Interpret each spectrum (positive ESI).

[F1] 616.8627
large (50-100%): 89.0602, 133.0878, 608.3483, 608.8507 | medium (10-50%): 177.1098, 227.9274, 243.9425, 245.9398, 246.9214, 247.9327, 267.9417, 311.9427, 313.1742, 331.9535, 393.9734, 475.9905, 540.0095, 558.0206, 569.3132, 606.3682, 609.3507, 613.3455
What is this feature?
Reads as inorganic or metal-containing ion. A better scan would help confirm this. (p = 0.78). tR 3.4 min.

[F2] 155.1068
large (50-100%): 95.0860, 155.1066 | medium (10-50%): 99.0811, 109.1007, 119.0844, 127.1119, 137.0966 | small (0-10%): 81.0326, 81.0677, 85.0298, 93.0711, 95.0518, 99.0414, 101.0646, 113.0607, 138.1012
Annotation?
Ion C9H15O2+, likely [M+H]+ of C9H14O2; structure open. Class: Lactones. A better scan would help confirm this. (p = 0.92). tR 3.4 min.
Assigned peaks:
  81.0326 C5H5O+ (C4H10O lost)
  95.0860 C7H11+ (C2H4O2 lost)
  99.0811 C6H11O+ (C3H4O lost)
  109.1007 C8H13+ (CH2O2 lost)
  119.0844 C9H11+ (2 H2O lost)
  127.1119 C8H15O+ (CO lost)
  137.0966 C9H13O+ (H2O lost)
  155.1066 C9H15O2+ (precursor)
Structure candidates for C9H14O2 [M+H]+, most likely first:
  Octahydrocoumarin, trans-(-)-, O=C1CCC2CCCCC2O1 30%
  5-pent-1-enyloxolan-2-one, CCCC=CC1CCC(=O)O1 16%
  5-(3-methylbut-1-enyl)oxolan-2-one, CC(C)C=CC1CCC(=O)O1 4%
  5-(2,2-dimethylcyclopropyl)oxolan-2-one, CC1(C)CC1C1CCC(=O)O1 3%
  none of these 47%

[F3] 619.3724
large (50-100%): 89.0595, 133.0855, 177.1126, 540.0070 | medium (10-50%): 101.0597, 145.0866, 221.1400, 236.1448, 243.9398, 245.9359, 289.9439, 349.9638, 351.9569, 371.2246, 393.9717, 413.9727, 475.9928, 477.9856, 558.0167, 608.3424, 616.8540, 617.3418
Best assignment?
Small ions: 133.0855 C6H13O3+, 101.0597 C5H9O2+, 89.0595 C4H9O2+. Possible markers: 133.0855 (polyethylene glycol unit), 89.0595 (polyethylene glycol unit). tR 3.4 min.

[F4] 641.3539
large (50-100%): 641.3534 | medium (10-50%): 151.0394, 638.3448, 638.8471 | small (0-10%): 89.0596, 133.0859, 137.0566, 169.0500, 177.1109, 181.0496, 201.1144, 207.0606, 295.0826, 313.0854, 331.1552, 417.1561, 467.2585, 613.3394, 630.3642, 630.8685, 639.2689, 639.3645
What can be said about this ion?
Small ions: 133.0859 C6H13O3+, 89.0596 C4H9O2+. Possible markers: 133.0859 (polyethylene glycol unit), 89.0596 (polyethylene glycol unit). tR 3.4 min.

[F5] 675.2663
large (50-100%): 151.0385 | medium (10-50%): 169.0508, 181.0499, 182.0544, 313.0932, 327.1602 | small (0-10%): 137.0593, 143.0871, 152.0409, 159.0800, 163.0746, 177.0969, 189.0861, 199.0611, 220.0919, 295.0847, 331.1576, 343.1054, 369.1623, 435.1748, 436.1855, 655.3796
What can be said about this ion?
Best ion formula, uncertain: C34H43O14+. A better scan would help confirm this. (p = 0.85). tR 3.4 min.
Assigned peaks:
  137.0593 C8H9O2+
  151.0385 C8H7O3+
  159.0800 C11H11O+
  163.0746 C10H11O2+
  181.0499 C9H9O4+
  369.1623 C29H21+
Structure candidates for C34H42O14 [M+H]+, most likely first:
  COc1cc(CC(CO)C(CO)Cc2ccc(OC3OC(COC(=O)c4ccc(O)c(OC)c4)C(O)C(O)C3O)c(OC)c2)ccc1O 15%
  none of these 85%

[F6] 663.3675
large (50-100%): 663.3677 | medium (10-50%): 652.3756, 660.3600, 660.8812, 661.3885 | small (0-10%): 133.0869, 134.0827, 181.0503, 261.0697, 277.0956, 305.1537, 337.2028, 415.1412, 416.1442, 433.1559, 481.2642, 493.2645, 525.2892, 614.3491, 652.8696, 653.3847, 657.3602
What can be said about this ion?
Best ion formula, uncertain: C34H56NaO11+. Another ion of the same compound would help confirm this. tR 3.4 min.

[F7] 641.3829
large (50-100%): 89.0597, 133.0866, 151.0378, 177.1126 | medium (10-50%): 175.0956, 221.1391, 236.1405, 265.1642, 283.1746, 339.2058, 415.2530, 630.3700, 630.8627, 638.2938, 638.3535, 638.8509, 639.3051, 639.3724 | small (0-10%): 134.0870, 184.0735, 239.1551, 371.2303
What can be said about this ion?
Small ions: 89.0597 C4H9O2+. Possible markers: 89.0597 (polyethylene glycol unit). tR 3.4 min.

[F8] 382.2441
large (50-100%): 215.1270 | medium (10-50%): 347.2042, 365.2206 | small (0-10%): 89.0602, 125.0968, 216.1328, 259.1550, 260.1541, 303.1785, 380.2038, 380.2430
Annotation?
Ion C17H36NO8+, likely [M+NH4]+ of C17H32O8; structure open. Some main peaks are unassigned, so the spectrum may be mixed. tR 3.4 min.
